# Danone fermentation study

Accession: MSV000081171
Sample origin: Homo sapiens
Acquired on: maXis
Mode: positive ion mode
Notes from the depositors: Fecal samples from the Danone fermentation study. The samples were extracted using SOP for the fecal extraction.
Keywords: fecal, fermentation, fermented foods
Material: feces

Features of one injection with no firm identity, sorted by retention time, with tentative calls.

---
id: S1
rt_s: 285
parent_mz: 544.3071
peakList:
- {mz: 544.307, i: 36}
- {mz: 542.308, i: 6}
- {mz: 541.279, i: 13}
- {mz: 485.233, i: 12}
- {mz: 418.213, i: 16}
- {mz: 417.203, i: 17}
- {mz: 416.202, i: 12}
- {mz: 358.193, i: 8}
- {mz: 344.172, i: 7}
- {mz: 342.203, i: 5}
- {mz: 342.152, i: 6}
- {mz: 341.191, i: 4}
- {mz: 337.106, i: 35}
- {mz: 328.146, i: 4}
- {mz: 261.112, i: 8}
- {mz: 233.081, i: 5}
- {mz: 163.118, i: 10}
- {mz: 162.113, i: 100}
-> Mass differences fit C3H9N to 485.233. Small ions: 162.113 C7H16NO3+.

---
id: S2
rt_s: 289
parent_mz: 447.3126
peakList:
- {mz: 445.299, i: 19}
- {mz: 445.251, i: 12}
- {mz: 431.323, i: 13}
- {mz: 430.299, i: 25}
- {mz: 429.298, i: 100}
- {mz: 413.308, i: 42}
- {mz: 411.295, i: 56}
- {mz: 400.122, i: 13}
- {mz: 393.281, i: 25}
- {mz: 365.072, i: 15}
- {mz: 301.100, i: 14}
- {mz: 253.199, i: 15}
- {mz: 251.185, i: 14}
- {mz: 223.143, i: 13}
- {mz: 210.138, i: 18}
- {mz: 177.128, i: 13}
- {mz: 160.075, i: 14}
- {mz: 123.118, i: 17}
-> Ion formula C27H43O5+; adduct and structure open. A better scan would help confirm this.

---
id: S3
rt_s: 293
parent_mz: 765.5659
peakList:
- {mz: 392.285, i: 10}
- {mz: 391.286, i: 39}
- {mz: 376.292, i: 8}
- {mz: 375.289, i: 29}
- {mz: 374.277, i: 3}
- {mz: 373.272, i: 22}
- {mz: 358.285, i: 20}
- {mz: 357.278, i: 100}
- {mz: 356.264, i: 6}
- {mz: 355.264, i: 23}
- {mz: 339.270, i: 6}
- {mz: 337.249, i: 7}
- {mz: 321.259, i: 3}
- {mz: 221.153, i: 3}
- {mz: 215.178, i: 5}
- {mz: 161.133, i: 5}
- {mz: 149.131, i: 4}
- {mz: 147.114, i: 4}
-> Tentative composition C48H77O7+.
Fragment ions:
  m/z 161.133 C12H17+
  m/z 215.178 C16H23+
  m/z 355.264 C24H35O2+
  m/z 357.278 C24H37O2+
  m/z 375.289 C24H39O3+
  m/z 391.286 C24H39O4+

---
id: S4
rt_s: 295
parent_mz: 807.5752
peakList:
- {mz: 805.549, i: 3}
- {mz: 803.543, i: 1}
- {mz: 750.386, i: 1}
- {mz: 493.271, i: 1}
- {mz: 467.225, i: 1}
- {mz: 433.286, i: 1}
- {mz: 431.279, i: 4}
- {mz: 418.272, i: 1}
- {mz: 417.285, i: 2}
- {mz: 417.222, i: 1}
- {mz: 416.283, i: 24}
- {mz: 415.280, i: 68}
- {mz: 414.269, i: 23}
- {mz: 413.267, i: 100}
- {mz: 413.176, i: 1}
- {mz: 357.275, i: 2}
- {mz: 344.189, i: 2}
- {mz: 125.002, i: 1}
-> Ion formula C48H80NaO8+; adduct and structure open.

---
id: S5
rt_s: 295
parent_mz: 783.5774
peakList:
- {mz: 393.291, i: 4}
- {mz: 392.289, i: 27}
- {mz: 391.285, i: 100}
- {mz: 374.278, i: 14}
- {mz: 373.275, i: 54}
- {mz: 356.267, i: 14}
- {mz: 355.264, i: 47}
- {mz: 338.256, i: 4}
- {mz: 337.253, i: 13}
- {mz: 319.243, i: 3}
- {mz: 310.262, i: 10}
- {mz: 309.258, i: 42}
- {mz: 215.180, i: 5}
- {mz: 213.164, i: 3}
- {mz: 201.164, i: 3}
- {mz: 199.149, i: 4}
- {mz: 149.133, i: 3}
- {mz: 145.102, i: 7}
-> [M+H]+ of C48H78O8; a weak lead is CC(CCC(=O)O)C1CCC2C3C(O)CC4CC(OC(=O)CCC(C)C5CCC6C7C(O)CC8CC(O)CCC8(C)C7CC(O)C56C)CCC4(C)C3CCC12C or something close to it. A better scan would help confirm this.
Chance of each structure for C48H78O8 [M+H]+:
  CC(CCC(=O)O)C1CCC2C3C(O)CC4CC(OC(=O)CCC(C)C5CCC6C7C(O)CC8CC(O)CCC8(C)C7CC(O)C56C)CCC4(C)C3CCC12C, p=0.27
  CC(CCC(=O)OC1CCC2(C)C(C1)CC(O)C1C2CC(O)C2(C)C(C(C)CCC(=O)O)CCC12)C1CCC2C3CCC4CC(O)CCC4(C)C3CC(O)C12C, p=0.07
  CC(CCC(=O)OC1CCC2(C)C(C1)CC(O)C1C2CC(O)C2(C)C(C(C)CCC(=O)O)CCC12)C1CCC2C3C(O)CC4CC(O)CCC4(C)C3CCC12C, p=0.05
  none of these, p=0.61
Fragment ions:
  m/z 145.102 C11H13+
  m/z 199.149 C15H19+
  m/z 215.180 C16H23+
  m/z 309.258 C23H33+
  m/z 337.253 C24H33O+
  m/z 355.264 C24H35O2+
  m/z 373.275 C24H37O3+
  m/z 391.285 C24H39O4+

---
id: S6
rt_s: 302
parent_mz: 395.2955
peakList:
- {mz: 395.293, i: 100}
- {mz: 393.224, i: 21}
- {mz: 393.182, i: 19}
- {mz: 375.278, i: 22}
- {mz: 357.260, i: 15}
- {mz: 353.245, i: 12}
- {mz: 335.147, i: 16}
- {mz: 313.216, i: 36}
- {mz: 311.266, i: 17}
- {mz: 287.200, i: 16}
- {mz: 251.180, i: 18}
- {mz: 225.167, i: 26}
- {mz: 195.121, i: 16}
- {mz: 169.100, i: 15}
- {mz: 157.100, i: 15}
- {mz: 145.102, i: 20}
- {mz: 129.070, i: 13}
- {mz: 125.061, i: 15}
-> Tentative composition C27H39O2+. Possibly formed in the source.

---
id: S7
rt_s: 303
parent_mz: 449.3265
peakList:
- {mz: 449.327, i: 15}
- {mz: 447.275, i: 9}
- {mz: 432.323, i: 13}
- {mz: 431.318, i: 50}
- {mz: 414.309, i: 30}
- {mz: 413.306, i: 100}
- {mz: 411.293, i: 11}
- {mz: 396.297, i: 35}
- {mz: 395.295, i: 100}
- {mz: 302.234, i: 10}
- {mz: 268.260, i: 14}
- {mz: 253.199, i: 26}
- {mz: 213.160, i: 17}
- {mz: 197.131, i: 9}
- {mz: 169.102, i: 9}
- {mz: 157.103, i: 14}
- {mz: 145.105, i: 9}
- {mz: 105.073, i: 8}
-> Ion formula C27H45O5+; adduct and structure open. A better scan would help confirm this.

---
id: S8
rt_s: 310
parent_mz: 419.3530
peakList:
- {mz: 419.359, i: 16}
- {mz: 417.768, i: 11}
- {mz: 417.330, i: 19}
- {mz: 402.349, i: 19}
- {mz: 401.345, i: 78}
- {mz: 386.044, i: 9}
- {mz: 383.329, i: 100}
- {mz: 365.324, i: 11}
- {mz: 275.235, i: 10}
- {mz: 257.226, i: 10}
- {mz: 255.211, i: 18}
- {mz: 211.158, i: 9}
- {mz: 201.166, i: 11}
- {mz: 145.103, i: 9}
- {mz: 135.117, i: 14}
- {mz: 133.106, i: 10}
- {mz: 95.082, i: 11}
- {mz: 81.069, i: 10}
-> Tentative composition C27H47O3+.

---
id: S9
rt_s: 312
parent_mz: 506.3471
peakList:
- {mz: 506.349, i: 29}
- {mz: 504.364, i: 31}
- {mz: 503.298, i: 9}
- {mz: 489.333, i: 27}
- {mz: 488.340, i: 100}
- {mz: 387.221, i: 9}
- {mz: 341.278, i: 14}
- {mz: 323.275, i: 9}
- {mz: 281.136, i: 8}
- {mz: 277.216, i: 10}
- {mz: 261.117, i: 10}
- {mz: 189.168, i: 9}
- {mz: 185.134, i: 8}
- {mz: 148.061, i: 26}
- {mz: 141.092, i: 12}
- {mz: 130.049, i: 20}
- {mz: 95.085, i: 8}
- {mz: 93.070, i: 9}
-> C29H48NO6+; most likely C29H47NO6 as [M+H]+. No structure assigned.

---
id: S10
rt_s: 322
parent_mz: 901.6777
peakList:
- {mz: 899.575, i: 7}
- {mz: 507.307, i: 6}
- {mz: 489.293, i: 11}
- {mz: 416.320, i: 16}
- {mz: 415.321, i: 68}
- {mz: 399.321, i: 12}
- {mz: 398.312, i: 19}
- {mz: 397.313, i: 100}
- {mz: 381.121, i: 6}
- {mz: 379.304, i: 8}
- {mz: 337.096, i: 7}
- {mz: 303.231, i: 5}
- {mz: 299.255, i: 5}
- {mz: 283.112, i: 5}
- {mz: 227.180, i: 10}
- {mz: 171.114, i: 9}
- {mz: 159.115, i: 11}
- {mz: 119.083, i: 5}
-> Tentative composition C54H93O10+.

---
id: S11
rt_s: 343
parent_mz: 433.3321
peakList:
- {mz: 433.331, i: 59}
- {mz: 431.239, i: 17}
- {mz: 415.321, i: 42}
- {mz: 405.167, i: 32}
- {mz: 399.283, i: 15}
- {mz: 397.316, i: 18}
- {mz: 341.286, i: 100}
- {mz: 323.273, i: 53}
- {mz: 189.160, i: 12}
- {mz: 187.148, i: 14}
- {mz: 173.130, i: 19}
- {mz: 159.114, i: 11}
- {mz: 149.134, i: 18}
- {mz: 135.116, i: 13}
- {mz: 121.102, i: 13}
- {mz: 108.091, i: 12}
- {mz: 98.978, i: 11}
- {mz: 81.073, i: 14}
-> Ion formula C27H45O4+; adduct and structure open.

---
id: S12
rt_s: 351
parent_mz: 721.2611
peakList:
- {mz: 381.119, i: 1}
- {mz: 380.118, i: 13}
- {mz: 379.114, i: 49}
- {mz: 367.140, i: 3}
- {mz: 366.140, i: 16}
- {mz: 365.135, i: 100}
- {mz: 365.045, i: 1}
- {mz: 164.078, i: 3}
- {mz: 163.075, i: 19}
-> Ranked ion formulas (unconfirmed): C37H41N2O13+, score 0.31; C40H42NaO11+, score 0.17.

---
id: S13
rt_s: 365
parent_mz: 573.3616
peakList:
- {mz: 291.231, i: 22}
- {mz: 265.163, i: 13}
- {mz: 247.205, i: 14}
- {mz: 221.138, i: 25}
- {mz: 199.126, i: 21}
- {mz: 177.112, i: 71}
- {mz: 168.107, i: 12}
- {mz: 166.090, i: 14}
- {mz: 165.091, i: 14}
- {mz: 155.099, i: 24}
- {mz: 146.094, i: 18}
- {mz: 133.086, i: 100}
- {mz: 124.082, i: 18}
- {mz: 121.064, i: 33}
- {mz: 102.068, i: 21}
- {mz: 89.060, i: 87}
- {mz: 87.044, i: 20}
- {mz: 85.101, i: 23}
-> C30H53O10+; most likely C30H52O10 as [M+H]+. No structure assigned.
Fragment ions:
  m/z 85.101 C6H13+
  m/z 87.044 C4H7O2+
  m/z 89.060 C4H9O2+
  m/z 121.064 C8H9O+
  m/z 133.086 C6H13O3+
  m/z 165.091 C10H13O2+
  m/z 177.112 C8H17O4+
  m/z 221.138 C10H21O5+
  m/z 247.205 C17H27O+

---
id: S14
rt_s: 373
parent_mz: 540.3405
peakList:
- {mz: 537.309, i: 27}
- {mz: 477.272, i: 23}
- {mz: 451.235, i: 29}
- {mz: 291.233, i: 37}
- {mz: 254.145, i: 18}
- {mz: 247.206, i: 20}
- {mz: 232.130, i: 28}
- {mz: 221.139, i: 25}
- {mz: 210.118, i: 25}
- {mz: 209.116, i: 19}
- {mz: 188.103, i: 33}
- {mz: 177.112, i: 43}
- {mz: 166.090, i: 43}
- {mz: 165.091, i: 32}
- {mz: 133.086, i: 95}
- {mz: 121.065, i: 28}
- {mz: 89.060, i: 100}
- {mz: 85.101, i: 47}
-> Small ions: 133.086 C6H13O3+, 121.065 C8H9O+, 89.060 C4H9O2+, 85.101 C6H13+. Often a marker: 133.086 (polyethylene glycol unit), 89.060 (polyethylene glycol unit); isomers are possible.

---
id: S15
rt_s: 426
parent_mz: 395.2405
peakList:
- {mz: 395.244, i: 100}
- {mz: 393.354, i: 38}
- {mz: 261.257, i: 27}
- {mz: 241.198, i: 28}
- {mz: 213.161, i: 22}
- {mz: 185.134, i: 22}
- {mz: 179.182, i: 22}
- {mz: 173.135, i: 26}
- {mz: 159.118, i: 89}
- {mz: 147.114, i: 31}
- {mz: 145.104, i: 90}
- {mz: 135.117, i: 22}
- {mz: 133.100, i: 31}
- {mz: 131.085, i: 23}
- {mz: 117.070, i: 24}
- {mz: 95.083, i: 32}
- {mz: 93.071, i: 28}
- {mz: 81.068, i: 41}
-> Tentative composition C20H36NaO6+. A better scan would help confirm this.
